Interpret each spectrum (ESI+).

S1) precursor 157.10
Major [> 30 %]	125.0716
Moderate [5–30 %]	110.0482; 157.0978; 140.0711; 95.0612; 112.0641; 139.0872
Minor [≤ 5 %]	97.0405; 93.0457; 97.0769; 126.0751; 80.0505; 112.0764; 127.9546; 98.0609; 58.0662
No annotation. tR 394 s.

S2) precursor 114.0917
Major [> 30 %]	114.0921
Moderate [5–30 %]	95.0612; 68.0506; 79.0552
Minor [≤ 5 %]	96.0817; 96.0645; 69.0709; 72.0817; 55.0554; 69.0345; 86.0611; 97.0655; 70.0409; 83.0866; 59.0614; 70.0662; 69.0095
Small ions: 96.0817 C6H10N+, 72.0817 C4H10N+. tR 381 s.

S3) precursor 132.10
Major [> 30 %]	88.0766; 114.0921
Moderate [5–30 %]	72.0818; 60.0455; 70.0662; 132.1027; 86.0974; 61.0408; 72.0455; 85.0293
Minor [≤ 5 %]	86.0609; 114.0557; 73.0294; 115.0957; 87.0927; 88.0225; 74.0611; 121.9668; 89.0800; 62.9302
Small ions: 88.0766 C4H10NO+. tR 404 s.

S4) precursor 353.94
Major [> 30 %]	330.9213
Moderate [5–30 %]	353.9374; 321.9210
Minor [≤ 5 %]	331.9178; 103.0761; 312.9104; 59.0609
Likely inorganic or metal-containing ion. tR 414 s.

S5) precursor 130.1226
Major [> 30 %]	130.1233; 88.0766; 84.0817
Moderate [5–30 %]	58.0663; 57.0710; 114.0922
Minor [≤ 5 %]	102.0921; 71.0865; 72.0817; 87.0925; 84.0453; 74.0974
Small ions: 114.0922 C6H12NO+, 102.0921 C5H12NO+, 88.0766 C4H10NO+, 84.0817 C5H10N+. tR 391 s.

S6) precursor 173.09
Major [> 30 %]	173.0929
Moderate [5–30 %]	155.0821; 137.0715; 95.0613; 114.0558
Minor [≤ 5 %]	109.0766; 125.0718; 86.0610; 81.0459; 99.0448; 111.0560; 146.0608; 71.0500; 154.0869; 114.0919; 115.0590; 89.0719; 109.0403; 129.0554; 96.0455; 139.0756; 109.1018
No confident match or formula. tR 404 s.

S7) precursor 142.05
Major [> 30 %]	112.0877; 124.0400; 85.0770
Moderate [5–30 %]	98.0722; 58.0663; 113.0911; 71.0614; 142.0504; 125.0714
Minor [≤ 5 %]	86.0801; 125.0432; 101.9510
Small ions: 124.0400 C6H6NO2+. tR 384 s.

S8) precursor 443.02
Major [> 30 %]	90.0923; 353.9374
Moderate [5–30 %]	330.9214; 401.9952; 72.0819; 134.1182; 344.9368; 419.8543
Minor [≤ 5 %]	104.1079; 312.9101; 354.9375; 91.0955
Small ions: 134.1182 C6H16NO2+, 90.0923 C4H12NO+. tR 417 s.

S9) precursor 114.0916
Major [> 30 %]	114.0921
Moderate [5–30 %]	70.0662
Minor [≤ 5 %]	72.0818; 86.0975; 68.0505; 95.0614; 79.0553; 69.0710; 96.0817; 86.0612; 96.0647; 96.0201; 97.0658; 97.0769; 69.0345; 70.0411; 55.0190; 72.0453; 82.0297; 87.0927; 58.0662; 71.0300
Small ions: 97.0658 C6H9O+, 96.0817 C6H10N+, 72.0453 C3H6NO+. tR 415 s.

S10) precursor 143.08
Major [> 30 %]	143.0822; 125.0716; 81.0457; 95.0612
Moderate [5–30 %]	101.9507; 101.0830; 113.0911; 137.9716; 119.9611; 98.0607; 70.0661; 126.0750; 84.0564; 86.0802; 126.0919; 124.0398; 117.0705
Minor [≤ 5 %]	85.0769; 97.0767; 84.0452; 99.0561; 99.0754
No annotation. tR 409 s.

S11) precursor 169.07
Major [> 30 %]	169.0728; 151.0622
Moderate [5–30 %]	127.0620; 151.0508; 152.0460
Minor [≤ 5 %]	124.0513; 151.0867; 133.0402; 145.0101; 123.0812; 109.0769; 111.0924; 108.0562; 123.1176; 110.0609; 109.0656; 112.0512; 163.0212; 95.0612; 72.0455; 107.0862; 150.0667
Small ions: 123.0812 C8H11O+. tR 412 s.

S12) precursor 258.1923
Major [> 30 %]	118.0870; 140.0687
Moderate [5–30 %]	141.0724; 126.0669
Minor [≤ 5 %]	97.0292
Small ions: 126.0669 C5H8N3O+. tR 387 s.

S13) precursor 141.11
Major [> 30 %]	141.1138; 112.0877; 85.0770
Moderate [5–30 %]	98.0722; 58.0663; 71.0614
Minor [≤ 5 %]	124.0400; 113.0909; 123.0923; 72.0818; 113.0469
No confident match or formula. tR 402 s.

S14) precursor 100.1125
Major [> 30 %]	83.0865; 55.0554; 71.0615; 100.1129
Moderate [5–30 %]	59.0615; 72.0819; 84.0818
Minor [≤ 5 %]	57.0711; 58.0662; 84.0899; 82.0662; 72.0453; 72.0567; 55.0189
Small ions: 84.0818 C5H10N+, 83.0865 C6H11+. tR 402 s.

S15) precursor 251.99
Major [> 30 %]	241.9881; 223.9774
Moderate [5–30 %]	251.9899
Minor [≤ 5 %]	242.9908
Likely inorganic or metal-containing ion. tR 413 s.

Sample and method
Organism or sample type: Avena barbata
Acquired on: Q Exactive
Preparation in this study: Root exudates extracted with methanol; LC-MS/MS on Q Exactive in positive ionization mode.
Material: root exudate
Method: positive mode, MS/MS, Q Exactive
Time: 12 weeks
Setting: hydroponic culture
Extract: methanol
Data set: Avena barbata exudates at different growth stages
